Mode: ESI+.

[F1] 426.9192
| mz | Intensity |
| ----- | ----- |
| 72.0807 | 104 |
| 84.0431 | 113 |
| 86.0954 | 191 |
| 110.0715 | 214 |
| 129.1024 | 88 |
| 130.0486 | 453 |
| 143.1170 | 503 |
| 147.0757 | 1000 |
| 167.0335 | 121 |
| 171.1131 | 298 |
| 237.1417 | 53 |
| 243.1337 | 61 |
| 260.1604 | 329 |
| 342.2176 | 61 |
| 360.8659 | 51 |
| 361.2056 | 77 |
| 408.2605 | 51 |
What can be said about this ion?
Fragments with one fitting formula: 86.0954 C5H12N+, 72.0807 C4H10N+. Often a marker: 86.0954 (leucine or isoleucine immonium); isomers are possible. It comes off at 1.4 min.

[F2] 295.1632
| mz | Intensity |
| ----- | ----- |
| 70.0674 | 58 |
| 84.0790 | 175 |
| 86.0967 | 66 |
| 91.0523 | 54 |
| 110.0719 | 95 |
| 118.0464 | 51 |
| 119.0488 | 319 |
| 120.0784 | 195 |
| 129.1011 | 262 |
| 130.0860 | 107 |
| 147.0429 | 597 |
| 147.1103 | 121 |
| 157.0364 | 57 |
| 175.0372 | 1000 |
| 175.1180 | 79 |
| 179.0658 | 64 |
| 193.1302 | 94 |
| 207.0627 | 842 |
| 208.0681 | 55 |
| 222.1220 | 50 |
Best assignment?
Composition C15H23N2O4+; not identified further. (p = 0.99). It comes off at 2.5 min.
Annotated peaks: m/z 86.0967 C5H12N+ | m/z 119.0488 C8H7O+ (loss of C7H16N2O3) | m/z 130.0860 C6H12NO2+ (loss of C9H11NO2) | m/z 147.0429 C9H7O2+ (loss of C6H16N2O2) | m/z 207.0627 C11H11O4+ (loss of C4H12N2)

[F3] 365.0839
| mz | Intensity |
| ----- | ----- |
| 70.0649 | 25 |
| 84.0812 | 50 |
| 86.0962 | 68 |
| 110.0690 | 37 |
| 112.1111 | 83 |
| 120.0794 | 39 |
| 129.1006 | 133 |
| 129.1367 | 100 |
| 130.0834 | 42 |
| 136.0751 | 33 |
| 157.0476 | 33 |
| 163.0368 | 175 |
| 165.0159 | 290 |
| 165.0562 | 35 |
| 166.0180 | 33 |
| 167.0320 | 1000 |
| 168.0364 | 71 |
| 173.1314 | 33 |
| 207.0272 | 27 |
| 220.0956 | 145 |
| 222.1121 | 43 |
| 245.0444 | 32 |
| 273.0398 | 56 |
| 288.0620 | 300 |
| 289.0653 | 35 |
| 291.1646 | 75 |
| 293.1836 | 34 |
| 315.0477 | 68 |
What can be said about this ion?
Fragments with one fitting formula: 129.1367 C7H17N2+, 112.1111 C7H14N+, 86.0962 C5H12N+, 84.0812 C5H10N+. It comes off at 2.5 min.

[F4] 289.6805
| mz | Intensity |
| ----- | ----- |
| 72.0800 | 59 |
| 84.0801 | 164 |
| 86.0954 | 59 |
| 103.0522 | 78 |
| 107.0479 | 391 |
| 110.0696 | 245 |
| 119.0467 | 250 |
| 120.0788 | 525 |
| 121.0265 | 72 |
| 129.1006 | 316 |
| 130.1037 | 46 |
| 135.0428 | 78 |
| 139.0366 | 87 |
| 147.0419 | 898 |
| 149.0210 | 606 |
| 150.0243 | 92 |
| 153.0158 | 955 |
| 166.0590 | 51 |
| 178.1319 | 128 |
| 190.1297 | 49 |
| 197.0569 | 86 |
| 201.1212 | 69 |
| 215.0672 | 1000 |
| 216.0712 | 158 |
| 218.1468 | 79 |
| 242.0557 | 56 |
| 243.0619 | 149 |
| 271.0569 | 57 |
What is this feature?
Fragments with one fitting formula: 86.0954 C5H12N+, 84.0801 C5H10N+, 72.0800 C4H10N+. Often a marker: 84.0801 (lysine or pipecolate immonium); isomers are possible. It comes off at 2.8 min.

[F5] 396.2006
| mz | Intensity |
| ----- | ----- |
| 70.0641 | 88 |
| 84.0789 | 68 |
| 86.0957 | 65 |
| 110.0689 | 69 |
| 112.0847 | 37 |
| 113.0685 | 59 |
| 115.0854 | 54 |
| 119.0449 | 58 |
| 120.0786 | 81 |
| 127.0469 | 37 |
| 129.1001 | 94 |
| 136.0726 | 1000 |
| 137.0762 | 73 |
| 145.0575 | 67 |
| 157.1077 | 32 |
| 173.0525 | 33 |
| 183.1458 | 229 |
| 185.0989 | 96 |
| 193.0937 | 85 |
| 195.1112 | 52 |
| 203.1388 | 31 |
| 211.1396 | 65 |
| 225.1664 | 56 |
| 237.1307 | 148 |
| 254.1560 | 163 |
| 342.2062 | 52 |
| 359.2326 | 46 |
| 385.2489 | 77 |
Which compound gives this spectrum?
Fragments with one fitting formula: 115.0854 C5H11N2O+, 86.0957 C5H12N+, 70.0641 C4H8N+. It comes off at 3.0 min.

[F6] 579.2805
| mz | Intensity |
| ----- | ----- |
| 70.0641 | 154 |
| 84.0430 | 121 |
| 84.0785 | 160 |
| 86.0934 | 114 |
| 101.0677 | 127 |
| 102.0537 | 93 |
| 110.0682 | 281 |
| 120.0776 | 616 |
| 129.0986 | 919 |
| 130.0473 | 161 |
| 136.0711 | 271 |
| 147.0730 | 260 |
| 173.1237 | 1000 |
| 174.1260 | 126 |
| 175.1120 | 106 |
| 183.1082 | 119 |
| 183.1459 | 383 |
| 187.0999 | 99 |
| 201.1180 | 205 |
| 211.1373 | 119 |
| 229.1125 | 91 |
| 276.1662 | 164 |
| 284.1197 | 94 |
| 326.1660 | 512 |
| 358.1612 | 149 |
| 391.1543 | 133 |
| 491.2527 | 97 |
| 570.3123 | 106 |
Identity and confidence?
Fragments with one fitting formula: 102.0537 C4H8NO2+, 70.0641 C4H8N+. Often a marker: 70.0641 (proline immonium); isomers are possible. It comes off at 3.3 min.

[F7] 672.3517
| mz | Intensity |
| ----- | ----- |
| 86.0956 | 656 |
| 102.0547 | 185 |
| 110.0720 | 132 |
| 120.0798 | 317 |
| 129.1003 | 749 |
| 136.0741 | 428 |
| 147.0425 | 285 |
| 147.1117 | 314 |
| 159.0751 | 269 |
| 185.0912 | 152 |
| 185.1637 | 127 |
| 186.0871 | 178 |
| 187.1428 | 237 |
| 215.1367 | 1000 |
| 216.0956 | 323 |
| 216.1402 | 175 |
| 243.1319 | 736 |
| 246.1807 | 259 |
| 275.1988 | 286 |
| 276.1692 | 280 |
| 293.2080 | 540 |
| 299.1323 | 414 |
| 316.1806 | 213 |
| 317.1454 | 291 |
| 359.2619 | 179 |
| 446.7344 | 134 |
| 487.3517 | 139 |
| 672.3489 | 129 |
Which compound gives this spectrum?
Fragments with one fitting formula: 102.0547 C4H8NO2+, 86.0956 C5H12N+. Often a marker: 86.0956 (leucine or isoleucine immonium); isomers are possible. It comes off at 3.4 min.

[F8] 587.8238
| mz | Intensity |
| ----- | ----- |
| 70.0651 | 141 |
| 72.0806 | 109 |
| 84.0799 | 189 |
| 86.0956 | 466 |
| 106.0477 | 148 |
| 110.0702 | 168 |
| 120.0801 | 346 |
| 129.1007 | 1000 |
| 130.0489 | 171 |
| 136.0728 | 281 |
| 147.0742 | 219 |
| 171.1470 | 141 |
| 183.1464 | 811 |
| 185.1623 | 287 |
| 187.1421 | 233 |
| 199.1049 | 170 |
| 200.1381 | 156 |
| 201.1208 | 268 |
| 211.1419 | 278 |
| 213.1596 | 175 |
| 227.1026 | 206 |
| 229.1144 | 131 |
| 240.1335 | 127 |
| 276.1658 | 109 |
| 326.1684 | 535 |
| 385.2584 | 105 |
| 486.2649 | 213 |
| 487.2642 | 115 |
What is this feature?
Fragments with one fitting formula: 130.0489 C5H8NO3+, 86.0956 C5H12N+, 84.0799 C5H10N+, 72.0806 C4H10N+, 70.0651 C4H8N+. Often a marker: 86.0956 (leucine or isoleucine immonium), 84.0799 (lysine or pipecolate immonium); isomers are possible. It comes off at 3.4 min.

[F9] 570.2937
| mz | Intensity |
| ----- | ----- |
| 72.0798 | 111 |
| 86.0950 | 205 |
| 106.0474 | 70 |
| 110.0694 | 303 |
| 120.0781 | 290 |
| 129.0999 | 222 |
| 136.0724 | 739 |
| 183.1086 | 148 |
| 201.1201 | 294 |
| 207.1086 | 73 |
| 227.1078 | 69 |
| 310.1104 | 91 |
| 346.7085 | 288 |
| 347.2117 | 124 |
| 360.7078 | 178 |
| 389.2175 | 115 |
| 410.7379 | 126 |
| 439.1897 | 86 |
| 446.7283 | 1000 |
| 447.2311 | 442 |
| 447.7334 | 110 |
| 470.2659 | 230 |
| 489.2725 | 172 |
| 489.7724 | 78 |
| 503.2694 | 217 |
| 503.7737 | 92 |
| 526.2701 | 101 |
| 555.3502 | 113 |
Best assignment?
Fragments with one fitting formula: 86.0950 C5H12N+, 72.0798 C4H10N+. Often a marker: 86.0950 (leucine or isoleucine immonium); isomers are possible. It comes off at 3.5 min.

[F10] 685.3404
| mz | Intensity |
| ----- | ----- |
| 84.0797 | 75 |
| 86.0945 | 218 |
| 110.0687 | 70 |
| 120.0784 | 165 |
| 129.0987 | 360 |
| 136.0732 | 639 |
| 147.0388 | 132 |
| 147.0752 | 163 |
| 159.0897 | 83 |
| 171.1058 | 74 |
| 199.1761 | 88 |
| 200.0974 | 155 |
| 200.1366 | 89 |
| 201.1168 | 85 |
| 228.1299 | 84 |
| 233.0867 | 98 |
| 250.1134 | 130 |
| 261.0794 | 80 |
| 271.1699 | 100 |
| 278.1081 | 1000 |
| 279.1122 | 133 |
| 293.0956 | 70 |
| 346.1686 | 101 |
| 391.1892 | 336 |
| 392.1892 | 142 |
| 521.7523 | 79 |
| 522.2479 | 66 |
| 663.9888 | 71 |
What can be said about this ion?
Fragments with one fitting formula: 147.0752 C5H11N2O3+, 84.0797 C5H10N+. It comes off at 3.6 min.

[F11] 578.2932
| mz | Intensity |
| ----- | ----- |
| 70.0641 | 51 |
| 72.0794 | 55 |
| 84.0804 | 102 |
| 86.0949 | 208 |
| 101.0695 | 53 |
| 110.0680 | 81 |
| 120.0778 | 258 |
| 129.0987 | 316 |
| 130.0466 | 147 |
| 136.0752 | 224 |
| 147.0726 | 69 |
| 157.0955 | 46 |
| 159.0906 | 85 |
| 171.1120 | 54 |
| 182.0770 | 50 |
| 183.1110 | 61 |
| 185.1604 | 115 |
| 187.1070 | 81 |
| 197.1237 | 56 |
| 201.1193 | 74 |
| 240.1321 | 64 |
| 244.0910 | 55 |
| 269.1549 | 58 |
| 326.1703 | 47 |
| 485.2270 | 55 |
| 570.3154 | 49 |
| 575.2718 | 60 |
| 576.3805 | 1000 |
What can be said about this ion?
Fragments with one fitting formula: 159.0906 C10H11N2+, 101.0695 C4H9N2O+, 86.0949 C5H12N+, 84.0804 C5H10N+, 72.0794 C4H10N+, 70.0641 C4H8N+. Often a marker: 86.0949 (leucine or isoleucine immonium); isomers are possible. It comes off at 3.8 min.

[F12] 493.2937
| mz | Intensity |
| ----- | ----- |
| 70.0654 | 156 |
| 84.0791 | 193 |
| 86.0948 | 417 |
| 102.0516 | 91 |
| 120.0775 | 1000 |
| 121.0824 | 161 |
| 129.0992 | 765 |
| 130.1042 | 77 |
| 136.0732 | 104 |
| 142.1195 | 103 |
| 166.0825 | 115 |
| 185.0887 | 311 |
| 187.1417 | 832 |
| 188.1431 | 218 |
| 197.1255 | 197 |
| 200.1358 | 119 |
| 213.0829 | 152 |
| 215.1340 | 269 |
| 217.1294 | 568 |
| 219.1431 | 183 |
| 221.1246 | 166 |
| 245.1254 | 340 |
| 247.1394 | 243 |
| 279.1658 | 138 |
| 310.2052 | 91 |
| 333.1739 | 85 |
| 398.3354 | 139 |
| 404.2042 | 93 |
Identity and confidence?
Fragments with one fitting formula: 86.0948 C5H12N+, 84.0791 C5H10N+, 70.0654 C4H8N+. Often a marker: 86.0948 (leucine or isoleucine immonium), 84.0791 (lysine or pipecolate immonium), 70.0654 (proline immonium); isomers are possible. It comes off at 3.9 min.

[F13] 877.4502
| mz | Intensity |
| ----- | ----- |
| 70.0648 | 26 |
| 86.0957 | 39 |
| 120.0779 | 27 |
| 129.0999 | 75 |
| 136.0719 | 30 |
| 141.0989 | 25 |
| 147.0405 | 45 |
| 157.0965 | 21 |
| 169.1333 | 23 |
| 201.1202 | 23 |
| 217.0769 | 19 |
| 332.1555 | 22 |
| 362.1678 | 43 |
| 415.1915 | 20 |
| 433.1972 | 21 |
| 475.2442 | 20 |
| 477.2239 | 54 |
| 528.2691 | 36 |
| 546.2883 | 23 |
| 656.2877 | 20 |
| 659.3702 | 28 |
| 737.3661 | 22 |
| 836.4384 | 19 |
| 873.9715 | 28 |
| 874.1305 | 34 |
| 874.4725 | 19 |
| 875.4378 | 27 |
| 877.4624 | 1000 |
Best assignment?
Fragments with one fitting formula: 86.0957 C5H12N+, 70.0648 C4H8N+. Often a marker: 86.0957 (leucine or isoleucine immonium), 70.0648 (proline immonium); isomers are possible. It comes off at 3.9 min.

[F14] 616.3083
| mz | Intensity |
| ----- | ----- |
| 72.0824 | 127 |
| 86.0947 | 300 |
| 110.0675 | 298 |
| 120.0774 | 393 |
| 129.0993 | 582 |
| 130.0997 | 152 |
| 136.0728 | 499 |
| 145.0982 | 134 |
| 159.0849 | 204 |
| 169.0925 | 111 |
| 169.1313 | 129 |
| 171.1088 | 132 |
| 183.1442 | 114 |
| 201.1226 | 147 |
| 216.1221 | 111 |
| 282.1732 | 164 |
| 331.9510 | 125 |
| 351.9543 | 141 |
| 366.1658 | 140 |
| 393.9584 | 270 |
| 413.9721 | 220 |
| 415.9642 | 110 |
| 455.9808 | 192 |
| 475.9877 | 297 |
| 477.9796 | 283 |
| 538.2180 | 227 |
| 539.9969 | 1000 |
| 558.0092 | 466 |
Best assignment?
Fragments with one fitting formula: 86.0947 C5H12N+. Often a marker: 86.0947 (leucine or isoleucine immonium); isomers are possible. It comes off at 3.9 min.

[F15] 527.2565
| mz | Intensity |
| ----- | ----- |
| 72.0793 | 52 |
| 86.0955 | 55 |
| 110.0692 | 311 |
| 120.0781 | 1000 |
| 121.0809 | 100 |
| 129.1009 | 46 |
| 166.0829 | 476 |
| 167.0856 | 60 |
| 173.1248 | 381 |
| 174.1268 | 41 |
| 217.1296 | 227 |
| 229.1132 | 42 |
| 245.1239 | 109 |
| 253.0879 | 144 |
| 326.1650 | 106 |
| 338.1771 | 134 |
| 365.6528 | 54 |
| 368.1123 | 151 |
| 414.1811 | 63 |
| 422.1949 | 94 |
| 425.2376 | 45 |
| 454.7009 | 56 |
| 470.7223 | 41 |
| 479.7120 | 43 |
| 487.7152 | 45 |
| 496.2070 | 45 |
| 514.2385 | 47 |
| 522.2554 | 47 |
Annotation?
Fragments with one fitting formula: 86.0955 C5H12N+, 72.0793 C4H10N+. It comes off at 4.2 min.

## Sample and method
Species: Solanum tuberosum
Mass spectrometer: maXis
Preparation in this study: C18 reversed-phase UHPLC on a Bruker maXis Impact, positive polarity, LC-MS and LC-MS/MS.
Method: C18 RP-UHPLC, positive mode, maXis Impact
Project: Food potato 2018
